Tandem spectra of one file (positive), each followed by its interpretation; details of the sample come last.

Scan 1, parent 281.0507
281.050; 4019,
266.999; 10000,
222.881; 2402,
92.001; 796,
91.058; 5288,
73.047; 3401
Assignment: Likely siloxane background ion. A better scan would help confirm this. Retention time: 4.5 min.

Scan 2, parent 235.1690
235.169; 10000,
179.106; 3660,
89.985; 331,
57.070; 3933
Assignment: Likely 3,5-Ditert-butyl-4-hydroxybenzaldehyde, CC(C)(C)c1cc(C=O)cc(C(C)(C)C)c1O or a close isomer (C15H22O2, [M+H]+). Retention time: 4.6 min.
Possible structures for C15H22O2 [M+H]+ (probability): 3,5-Ditert-butyl-4-hydroxybenzaldehyde, CC(C)(C)c1cc(C=O)cc(C(C)(C)C)c1O (49%); 3,5-Di-tert-butylsalicylaldehyde, CC(C)(C)c1cc(C=O)c(O)c(C(C)(C)C)c1 (11%); something else (40%)
Peak formulas, by exact mass: m/z 57.070 C4H9+; m/z 179.106 C11H15O2+; m/z 235.169 C15H23O2+ (precursor)

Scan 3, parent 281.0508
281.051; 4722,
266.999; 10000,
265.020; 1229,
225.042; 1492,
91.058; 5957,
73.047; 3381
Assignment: Likely siloxane background ion. Retention time: 4.8 min.

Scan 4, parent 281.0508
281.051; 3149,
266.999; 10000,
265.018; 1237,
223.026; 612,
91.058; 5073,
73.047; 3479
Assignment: Likely siloxane background ion. Retention time: 4.4 min.

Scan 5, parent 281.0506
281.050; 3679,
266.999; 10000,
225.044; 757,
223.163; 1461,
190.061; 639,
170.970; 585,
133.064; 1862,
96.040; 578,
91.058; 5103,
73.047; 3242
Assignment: Likely siloxane background ion. Retention time: 4.7 min.

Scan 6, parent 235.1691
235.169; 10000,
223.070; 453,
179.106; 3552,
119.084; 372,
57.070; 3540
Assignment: [M+H]+ of C15H22O2; a weak lead is 3,5-Ditert-butyl-4-hydroxybenzaldehyde, CC(C)(C)c1cc(C=O)cc(C(C)(C)C)c1O or something close to it. Retention time: 4.8 min.
Possible structures for C15H22O2 [M+H]+ (probability): 3,5-Ditert-butyl-4-hydroxybenzaldehyde, CC(C)(C)c1cc(C=O)cc(C(C)(C)C)c1O (47%); 3,5-Di-tert-butylsalicylaldehyde, CC(C)(C)c1cc(C=O)c(O)c(C(C)(C)C)c1 (8%); 1-(4-tert-butyl-3-hydroxy-2,6-dimethylphenyl)propan-2-one, CC(=O)Cc1c(C)cc(C(C)(C)C)c(O)c1C (4%); something else (41%)
Peak formulas, by exact mass: m/z 57.070 C4H9+; m/z 179.106 C11H15O2+; m/z 235.169 C15H23O2+ (precursor)

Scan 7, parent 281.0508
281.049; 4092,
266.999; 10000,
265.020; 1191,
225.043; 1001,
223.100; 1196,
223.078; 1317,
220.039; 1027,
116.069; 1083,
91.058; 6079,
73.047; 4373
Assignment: Likely siloxane background ion. Retention time: 4.4 min.

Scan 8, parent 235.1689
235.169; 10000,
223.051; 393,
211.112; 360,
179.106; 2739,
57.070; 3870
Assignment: [M+H]+ of C15H22O2; a weak lead is 3,5-Ditert-butyl-4-hydroxybenzaldehyde, CC(C)(C)c1cc(C=O)cc(C(C)(C)C)c1O or something close to it. Retention time: 4.3 min.
Possible structures for C15H22O2 [M+H]+ (probability): 3,5-Ditert-butyl-4-hydroxybenzaldehyde, CC(C)(C)c1cc(C=O)cc(C(C)(C)C)c1O (45%); 3,5-Di-tert-butylsalicylaldehyde, CC(C)(C)c1cc(C=O)c(O)c(C(C)(C)C)c1 (10%); something else (45%)
Peak formulas, by exact mass: m/z 57.070 C4H9+; m/z 235.169 C15H23O2+ (precursor)

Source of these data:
Organism or sample type: Pseudomonas donghuensis
Acquired on: Q Exactive HF
Genotype: wild type
Strain: SVBP6
Data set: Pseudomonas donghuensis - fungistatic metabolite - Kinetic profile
